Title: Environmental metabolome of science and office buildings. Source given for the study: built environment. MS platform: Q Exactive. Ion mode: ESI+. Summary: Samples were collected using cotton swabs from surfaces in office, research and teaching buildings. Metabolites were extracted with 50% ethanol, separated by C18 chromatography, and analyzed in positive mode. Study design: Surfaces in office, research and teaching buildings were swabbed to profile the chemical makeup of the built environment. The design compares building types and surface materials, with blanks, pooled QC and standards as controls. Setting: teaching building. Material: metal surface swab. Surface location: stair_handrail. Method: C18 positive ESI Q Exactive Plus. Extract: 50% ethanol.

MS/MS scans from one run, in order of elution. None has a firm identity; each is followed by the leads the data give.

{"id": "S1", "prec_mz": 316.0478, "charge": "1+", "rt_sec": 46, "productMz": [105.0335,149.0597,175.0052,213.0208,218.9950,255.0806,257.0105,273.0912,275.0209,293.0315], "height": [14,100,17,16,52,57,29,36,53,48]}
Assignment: Likely calcium adduct ion: CaC8H19NO7Cl+. Estimated probability 0.55.

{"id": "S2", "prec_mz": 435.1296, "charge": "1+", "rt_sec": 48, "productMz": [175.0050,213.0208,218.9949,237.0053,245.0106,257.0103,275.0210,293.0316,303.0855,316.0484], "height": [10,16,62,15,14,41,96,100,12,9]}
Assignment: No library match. No confident formula.

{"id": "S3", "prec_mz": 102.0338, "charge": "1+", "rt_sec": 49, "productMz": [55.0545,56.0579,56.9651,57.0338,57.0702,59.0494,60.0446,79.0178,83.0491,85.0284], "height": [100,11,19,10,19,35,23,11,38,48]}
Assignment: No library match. No confident formula.

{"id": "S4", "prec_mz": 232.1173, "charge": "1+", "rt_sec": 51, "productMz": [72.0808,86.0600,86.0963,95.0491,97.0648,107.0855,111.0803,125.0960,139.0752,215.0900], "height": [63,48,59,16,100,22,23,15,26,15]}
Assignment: C10H18NO5+; most likely C10H17NO5 as [M+H]+. No structure assigned. Estimated probability 0.81.
Peak assignments: 72.0808 C4H10N+; 86.0600 C4H8NO+; 86.0963 C5H12N+; 95.0491 C6H7O+; 97.0648 C6H9O+; 107.0855 C8H11+; 111.0803 C7H11O+; 125.0960 C8H13O+; 139.0752 C8H11O2+ (C2H7NO3 lost)

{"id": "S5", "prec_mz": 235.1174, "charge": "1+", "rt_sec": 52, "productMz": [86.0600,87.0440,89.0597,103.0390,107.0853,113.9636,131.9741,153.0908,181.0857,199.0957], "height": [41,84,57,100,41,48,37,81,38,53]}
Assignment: Best ion formula, uncertain: C10H19O6+. Estimated probability 0.83.
Peak assignments: 87.0440 C4H7O2+; 89.0597 C4H9O2+; 103.0390 C4H7O3+; 107.0853 C8H11+; 153.0908 C9H13O2+ (CH6O4 lost); 181.0857 C10H13O3+ (3 H2O lost); 199.0957 C10H15O4+ (2 H2O lost)

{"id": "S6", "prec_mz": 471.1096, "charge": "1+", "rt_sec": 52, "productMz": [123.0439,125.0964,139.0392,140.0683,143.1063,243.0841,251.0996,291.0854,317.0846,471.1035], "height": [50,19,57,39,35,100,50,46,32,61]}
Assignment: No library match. No confident formula. Small ions: 143.1063 C8H15O2+, 139.0392 C7H7O3+, 125.0964 C8H13O+, 123.0439 C7H7O2+.

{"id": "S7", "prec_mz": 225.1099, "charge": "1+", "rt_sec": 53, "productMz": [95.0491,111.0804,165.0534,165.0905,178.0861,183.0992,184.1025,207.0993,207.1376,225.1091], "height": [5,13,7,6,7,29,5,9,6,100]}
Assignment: Best ion formula, uncertain: C10H18NaO4+. A better scan would help confirm this. Estimated probability 0.84.
Peak assignments: 95.0491 C6H7O+; 111.0804 C7H11O+; 165.0905 C10H13O2+ (H5NaO2 lost); 183.0992 C8H16NaO3+ (C2H2O lost); 207.0993 C10H16NaO3+ (H2O lost); 225.1091 precursor

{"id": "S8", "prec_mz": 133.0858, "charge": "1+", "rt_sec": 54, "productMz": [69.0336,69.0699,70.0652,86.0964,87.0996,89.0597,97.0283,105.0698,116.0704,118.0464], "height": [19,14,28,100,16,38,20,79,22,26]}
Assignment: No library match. No confident formula. Mass differences fit CH2O2 + H2O to 69.0699. Small ions: 89.0597 C4H9O2+, 70.0652 C4H8N+, 69.0699 C5H9+. Possible markers: 89.0597 (polyethylene glycol unit), 70.0652 (proline immonium).

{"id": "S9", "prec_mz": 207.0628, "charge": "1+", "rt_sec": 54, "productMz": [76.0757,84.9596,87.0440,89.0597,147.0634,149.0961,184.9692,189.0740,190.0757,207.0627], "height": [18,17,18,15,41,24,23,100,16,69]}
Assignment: Ion formula C9H12NaO4+; adduct and structure open. This ion alone may not settle the call. Some main peaks are unassigned, so the spectrum may be mixed.

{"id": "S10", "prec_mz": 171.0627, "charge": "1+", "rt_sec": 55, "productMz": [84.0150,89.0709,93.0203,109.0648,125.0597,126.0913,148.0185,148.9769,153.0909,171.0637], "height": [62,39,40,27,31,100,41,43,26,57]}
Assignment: Best ion formula, uncertain: C6H12NaO4+. Some main peaks are unassigned, so the spectrum may be mixed.

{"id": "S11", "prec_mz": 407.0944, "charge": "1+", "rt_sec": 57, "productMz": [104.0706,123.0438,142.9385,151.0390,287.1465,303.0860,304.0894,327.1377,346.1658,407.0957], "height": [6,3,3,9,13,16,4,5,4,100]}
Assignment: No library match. No confident formula. Mass differences fit SO3 to 327.1377. Small ions: 123.0438 C7H7O2+, 104.0706 C4H10NO2+.

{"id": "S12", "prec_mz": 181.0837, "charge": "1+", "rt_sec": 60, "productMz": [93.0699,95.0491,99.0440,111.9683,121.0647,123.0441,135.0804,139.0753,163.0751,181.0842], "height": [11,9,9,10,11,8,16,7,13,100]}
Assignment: Best ion formula, uncertain: C8H14NaO3+. This ion alone may not settle the call.

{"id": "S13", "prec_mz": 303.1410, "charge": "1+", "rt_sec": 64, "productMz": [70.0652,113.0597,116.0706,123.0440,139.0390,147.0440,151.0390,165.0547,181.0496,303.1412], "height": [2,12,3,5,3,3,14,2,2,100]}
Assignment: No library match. No confident formula. Small ions: 123.0440 C7H7O2+, 116.0706 C5H10NO2+, 113.0597 C6H9O2+, 70.0652 C4H8N+.

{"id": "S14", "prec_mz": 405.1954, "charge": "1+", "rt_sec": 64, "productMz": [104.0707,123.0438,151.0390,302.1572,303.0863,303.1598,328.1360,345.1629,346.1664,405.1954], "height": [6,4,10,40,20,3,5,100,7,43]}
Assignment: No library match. Ranked ion formulas (unconfirmed): C20H29N4O3S+ (71% of fragment height). Small ions: 104.0707 C4H10NO2+.

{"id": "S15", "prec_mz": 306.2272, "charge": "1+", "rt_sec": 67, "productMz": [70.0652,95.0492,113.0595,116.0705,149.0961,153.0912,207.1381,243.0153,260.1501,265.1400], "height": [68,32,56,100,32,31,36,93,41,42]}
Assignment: Best ion formula, uncertain: C15H32NO5+. This spectrum alone may not be enough to confirm it. Estimated probability 0.62.
Peak assignments: 95.0492 C6H7O+; 113.0595 C6H9O2+; 149.0961 C10H13O+; 153.0912 C9H13O2+; 207.1381 C13H19O2+ (C2H13NO3 lost)

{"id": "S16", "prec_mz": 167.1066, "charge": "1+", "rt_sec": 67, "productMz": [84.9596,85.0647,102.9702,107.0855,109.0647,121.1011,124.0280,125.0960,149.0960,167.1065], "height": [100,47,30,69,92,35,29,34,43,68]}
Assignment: C10H15O2+; most likely C10H14O2 as [M+H]+. No structure assigned. Estimated probability 0.81.
Peak assignments: 85.0647 C5H9O+ (C5H6O lost); 107.0855 C8H11+ (C2H4O2 lost); 109.0647 C7H9O+ (C3H6O lost); 121.1011 C9H13+ (CH2O2 lost); 125.0960 C8H13O+ (C2H2O lost); 149.0960 C10H13O+ (H2O lost); 167.1065 precursor

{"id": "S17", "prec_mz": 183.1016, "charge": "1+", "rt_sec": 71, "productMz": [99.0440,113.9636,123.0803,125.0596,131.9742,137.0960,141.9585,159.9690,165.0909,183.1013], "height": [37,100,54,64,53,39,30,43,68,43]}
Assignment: C10H15O3+; most likely C10H14O3 as [M+H]+. No structure assigned. Estimated probability 0.83.
Peak assignments: 99.0440 C5H7O2+ (C5H8O lost); 123.0803 C8H11O+ (C2H4O2 lost); 125.0596 C7H9O2+ (C3H6O lost); 137.0960 C9H13O+ (CH2O2 lost); 165.0909 C10H13O2+ (H2O lost); 183.1013 precursor

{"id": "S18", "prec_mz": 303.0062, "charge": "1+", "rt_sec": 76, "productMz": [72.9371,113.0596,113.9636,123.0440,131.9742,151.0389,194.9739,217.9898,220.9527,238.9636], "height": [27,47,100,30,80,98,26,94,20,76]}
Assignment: Likely iron adduct ion: FeC12H11N2O4+. Estimated probability 0.69.

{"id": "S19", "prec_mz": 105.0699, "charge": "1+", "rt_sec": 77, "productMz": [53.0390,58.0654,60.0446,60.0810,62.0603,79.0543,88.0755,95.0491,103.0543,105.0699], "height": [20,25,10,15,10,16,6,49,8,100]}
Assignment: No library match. No confident formula. Small ions: 103.0543 C8H7+, 79.0543 C6H7+, 53.0390 C4H5+.

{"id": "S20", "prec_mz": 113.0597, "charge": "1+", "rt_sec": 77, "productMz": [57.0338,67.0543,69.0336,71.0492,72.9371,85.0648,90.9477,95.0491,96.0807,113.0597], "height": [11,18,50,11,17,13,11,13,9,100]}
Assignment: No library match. No confident formula. Mass differences fit H2O to 95.0491, CO to 85.0648, C2H2O to 71.0492, CH2O2 to 67.0543. Small ions: 95.0491 C6H7O+, 85.0648 C5H9O+, 71.0492 C4H7O+, 69.0336 C4H5O+, 67.0543 C5H7+, 57.0338 C3H5O+.

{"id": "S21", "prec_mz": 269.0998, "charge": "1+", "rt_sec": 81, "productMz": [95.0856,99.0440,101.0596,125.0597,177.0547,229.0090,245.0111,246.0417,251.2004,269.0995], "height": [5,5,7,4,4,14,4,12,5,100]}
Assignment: Ion formula C11H18NaO6+; adduct and structure open. This ion alone may not settle the call. Estimated probability 0.97.
Peak assignments: 95.0856 C7H11+; 99.0440 C5H7O2+; 101.0596 C5H9O2+; 125.0597 C7H9O2+; 177.0547 C10H9O3+ (CH9NaO3 lost); 269.0995 precursor

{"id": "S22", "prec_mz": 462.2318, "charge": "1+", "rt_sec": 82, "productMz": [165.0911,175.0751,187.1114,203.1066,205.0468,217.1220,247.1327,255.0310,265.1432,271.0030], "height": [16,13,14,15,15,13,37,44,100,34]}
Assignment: Best ion formula, uncertain: C21H36NO10+. Estimated probability 0.57.
Structure candidates for C21H32O10 [M+NH4]+, most likely first: dihydrophaseic acid 4-O-glucoside, CC(C=CC1(O)C2(C)COC1(C)CC(OC1OC(CO)C(O)C(O)C1O)C2)=CC(=O)O: 35%; not listed: 65%
Peak assignments: 165.0911 C10H13O2+; 175.0751 C11H11O2+; 187.1114 C13H15O+; 203.1066 C13H15O2+; 217.1220 C14H17O2+; 247.1327 C15H19O3+; 265.1432 C15H21O4+

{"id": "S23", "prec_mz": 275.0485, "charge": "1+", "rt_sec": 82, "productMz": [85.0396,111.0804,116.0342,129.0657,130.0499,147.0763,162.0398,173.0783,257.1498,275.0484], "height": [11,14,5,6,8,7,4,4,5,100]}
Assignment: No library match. Ranked ion formulas (unconfirmed): C13H11N2O3S+ (72% of fragment height). The first would be C13H10N2O3S as [M+H]+. Assuming C13H11N2O3S+: peaks explained: 116.0342 C4H6NO3+, 85.0396 C3H5N2O+.

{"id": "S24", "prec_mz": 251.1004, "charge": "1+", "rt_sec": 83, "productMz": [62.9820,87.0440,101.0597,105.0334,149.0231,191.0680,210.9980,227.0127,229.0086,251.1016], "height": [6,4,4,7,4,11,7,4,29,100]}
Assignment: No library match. No confident formula. Small ions: 101.0597 C5H9O2+, 87.0440 C4H7O2+.

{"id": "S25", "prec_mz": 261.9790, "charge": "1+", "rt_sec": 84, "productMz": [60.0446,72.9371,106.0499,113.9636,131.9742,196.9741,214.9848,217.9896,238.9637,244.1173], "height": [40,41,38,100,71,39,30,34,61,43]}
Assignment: Likely iron adduct ion: FeC10H8NO4+. Estimated probability 0.86.

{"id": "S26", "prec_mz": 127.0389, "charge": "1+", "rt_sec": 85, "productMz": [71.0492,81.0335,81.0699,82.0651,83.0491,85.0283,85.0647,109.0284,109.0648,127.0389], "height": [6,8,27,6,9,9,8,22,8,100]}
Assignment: Ion formula C6H7O3+; adduct and structure open.

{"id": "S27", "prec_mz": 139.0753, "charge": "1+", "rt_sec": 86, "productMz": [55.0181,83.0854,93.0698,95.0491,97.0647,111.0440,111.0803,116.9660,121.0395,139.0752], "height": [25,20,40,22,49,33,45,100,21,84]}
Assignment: Ion formula C8H11O2+; adduct and structure open. Estimated probability 0.96.
Peak assignments: 55.0181 C3H3O+ (C5H8O lost); 83.0854 C6H11+ (C2O2 lost); 93.0698 C7H9+ (CH2O2 lost); 95.0491 C6H7O+ (C2H4O lost); 97.0647 C6H9O+ (C2H2O lost); 111.0440 C6H7O2+ (C2H4 lost); 111.0803 C7H11O+ (CO lost); 139.0752 precursor

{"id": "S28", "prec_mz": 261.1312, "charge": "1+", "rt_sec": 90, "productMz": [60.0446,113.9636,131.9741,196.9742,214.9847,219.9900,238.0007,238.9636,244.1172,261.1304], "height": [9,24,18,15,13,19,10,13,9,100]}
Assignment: Best ion formula, uncertain: C10H22NaO6+. This ion alone may not settle the call. Some main peaks are unassigned, so the spectrum may be mixed.

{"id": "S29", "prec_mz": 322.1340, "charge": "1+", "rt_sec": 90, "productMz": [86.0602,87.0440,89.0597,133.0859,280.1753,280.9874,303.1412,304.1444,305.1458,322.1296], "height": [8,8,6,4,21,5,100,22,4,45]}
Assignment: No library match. No confident formula. Small ions: 89.0597 C4H9O2+, 87.0440 C4H7O2+, 86.0602 C4H8NO+.

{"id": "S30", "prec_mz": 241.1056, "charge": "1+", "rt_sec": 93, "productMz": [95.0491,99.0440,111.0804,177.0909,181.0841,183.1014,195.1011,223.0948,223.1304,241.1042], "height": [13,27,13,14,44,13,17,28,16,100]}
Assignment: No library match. No confident formula. Mass differences fit H2O to 223.0948, CH2O2 to 195.1011, C2H4O2 to 181.0841. Small ions: 111.0804 C7H11O+, 99.0440 C5H7O2+, 95.0491 C6H7O+.
